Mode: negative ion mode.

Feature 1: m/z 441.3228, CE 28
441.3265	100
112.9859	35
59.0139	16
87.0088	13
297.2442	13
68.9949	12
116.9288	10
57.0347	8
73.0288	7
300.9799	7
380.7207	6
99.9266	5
Low-mass fragments fit 87.0088 C3H3O3-, 59.0139 C2H3O2-, 57.0347 C3H5O-. The spectrum may be mixed. Retention time: 204 s.

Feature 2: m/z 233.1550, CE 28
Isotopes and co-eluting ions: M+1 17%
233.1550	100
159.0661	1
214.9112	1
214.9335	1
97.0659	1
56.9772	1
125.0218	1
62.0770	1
Ion formula probably C15H21O2-. Retention time: 203 s.

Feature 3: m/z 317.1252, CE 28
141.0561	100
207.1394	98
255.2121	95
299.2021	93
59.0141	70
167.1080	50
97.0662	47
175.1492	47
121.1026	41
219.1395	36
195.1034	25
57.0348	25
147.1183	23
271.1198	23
Low-mass fragments fit 141.0561 C7H9O3-, 121.1026 C9H13-, 97.0662 C6H9O-, 59.0141 C2H3O2-, 57.0348 C3H5O-. The spectrum may be mixed. Retention time: 200 s.

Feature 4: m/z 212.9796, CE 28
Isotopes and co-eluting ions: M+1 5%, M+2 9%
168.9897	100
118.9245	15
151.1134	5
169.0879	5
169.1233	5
Likely PFBA, O=C(O)C(F)(F)C(F)(F)C(F)(F)F or a close isomer (C4HF7O2, [M-H]-). Class: Alkyl halides. Estimated probability 0.84. Retention time: 205 s.
Annotated peaks: m/z 168.9897 C3F7-
Possible structures for C4HF7O2 [M-H]- (probability): PFBA, O=C(O)C(F)(F)C(F)(F)C(F)(F)F, p=0.48; none of these, p=0.52

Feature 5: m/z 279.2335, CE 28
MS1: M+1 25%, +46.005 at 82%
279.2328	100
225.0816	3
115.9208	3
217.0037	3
Ion formula probably C18H31O2-. Retention time: 204 s.

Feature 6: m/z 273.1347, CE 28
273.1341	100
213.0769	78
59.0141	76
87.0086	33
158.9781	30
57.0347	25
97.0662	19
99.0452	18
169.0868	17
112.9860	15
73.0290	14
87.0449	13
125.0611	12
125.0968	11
Ion formula probably C13H21O6-. Estimated probability 0.51. The spectrum may be mixed. Retention time: 204 s.
Annotated peaks: m/z 273.1341 precursor; m/z 213.0769 C10H13O5-; m/z 169.0868 C9H13O3-; m/z 125.0968 C8H13O-; m/z 125.0611 C7H9O2-; m/z 99.0452 C5H7O2-; m/z 97.0662 C6H9O-; m/z 87.0449 C4H7O2-; m/z 87.0086 C3H3O3-; m/z 73.0290 C3H5O2-; m/z 59.0141 C2H3O2-; m/z 57.0347 C3H5O-

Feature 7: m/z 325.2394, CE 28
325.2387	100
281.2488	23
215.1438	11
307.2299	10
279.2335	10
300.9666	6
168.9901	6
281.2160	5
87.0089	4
Composition C19H33O4-; not identified further. The spectrum may be mixed. Retention time: 203 s.

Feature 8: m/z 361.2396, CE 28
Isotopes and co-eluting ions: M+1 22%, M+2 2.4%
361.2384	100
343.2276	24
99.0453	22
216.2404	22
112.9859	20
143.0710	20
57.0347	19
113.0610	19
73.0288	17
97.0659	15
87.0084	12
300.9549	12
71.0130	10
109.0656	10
A weak lead: FA 22:5;O2, C22H34O4, [M-H]-. Estimated probability 0.64. Retention time: 202 s.
Annotated peaks: m/z 361.2384 precursor; m/z 343.2276 C22H31O3-; m/z 143.0710 C7H11O3-; m/z 113.0610 C6H9O2-; m/z 109.0656 C7H9O-; m/z 99.0453 C5H7O2-; m/z 97.0659 C6H9O-; m/z 87.0084 C3H3O3-; m/z 73.0288 C3H5O2-; m/z 71.0130 C3H3O2-; m/z 57.0347 C3H5O-

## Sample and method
Source: Mus musculus
Instrument: Thermo Q Exactive HF hybrid Orbitrap
Sample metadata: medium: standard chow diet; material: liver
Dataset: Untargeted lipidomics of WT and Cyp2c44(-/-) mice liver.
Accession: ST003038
